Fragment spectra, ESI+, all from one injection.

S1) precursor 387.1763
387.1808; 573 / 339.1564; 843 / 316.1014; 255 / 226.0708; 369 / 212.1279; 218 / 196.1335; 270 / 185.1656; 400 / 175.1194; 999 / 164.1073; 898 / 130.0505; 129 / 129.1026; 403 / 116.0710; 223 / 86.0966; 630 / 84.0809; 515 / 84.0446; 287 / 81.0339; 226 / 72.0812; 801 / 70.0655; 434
Fragments with one fitting formula: 164.1073 C10H14NO+, 130.0505 C5H8NO3+, 129.1026 C6H13N2O+, 116.0710 C5H10NO2+, 86.0966 C5H12N+, 84.0809 C5H10N+, 84.0446 C4H6NO+, 81.0339 C5H5O+, 72.0812 C4H10N+, 70.0655 C4H8N+. Commonly read as 86.0966 (leucine or isoleucine immonium), 84.0809 (lysine or pipecolate immonium), 84.0446 (glutamate or glutamine fragment), though other structures fit. Formula: undetermined. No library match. Elutes at 0.4 min.

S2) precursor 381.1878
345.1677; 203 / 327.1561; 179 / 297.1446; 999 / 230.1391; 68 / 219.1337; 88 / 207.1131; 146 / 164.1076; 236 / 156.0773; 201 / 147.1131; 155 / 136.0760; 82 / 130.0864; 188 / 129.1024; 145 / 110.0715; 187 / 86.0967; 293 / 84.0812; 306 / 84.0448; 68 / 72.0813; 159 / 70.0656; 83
Likely formula C15H28N2O9 ([M+H]+, ion C15H29N2O9+). Elutes at 0.4 min.
Peak formulas, by exact mass: 345.1677 C15H25N2O7+ (2 H2O lost); 327.1561 C15H23N2O6+ (3 H2O lost); 297.1446 C14H21N2O5+ (CH8O4 lost); 230.1391 C11H20NO4+; 219.1337 C9H19N2O4+; 207.1131 C11H15N2O2+; 164.1076 C10H14NO+; 147.1131 C6H15N2O2+; 136.0760 C8H10NO+; 130.0864 C6H12NO2+; 129.1024 C6H13N2O+; 86.0967 C5H12N+; 84.0812 C5H10N+; 84.0448 C4H6NO+; 72.0813 C4H10N+; 70.0656 C4H8N+

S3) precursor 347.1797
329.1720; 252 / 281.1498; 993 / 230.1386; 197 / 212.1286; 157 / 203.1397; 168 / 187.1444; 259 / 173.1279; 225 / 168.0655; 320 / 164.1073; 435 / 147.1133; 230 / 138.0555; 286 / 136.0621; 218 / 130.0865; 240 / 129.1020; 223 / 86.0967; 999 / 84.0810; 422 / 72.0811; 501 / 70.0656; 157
Formula candidates: C15H27N2O7+ (score 0.72, explains 96%). If right, neutral C15H26N2O7, [M+H]+. Under C15H27N2O7+: main product ions: 329.1720 C15H25N2O6+, 281.1498 C14H21N2O4+, 230.1386 C11H20NO4+, 212.1286 C11H18NO3+, 203.1397 C9H19N2O3+, 187.1444 C9H19N2O2+, 173.1279 C8H17N2O2+, 168.0655 C8H10NO3+, 164.1073 C10H14NO+, 147.1133 C6H15N2O2+, 138.0555 C7H8NO2+, 130.0865 C6H12NO2+, 129.1020 C6H13N2O+, 86.0967 C5H12N+, 84.0810 C5H10N+, 72.0811 C4H10N+, 70.0656 C4H8N+. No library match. Elutes at 0.4 min.

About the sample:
Species: Mus musculus
Acquired on: Q Exactive
Study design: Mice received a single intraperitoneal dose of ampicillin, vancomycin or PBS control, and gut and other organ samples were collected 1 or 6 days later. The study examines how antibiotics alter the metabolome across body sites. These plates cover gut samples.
Extract: methanol-water (1:1)
Method: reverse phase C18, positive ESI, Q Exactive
Dataset: ABX 3D Mouse Plates 1-16
